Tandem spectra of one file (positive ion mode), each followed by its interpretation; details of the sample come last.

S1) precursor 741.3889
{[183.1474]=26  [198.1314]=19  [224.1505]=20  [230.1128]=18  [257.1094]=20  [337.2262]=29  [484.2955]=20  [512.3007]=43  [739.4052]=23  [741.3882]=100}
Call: No confident match or formula. Eluted at 2.9 min.

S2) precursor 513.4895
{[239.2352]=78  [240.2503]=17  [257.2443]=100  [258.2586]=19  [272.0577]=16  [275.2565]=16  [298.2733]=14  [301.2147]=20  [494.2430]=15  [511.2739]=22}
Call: Tentative formulas, best first: C32H65O4+, score 0.19. Eluted at 7.6 min.

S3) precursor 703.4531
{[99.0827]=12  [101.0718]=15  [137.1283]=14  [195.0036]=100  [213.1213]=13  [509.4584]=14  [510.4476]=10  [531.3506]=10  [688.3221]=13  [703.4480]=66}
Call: Tentative composition C35H69NaO10P+. Eluted at 9.4 min.
Fragment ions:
  703.4480 precursor
  509.4584 C32H61O4+

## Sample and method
Organism: Staphylococcus aureus
Instrument: maXis
Clinical group: atopic dermatitis
Material: bacterial isolate extract
Extract: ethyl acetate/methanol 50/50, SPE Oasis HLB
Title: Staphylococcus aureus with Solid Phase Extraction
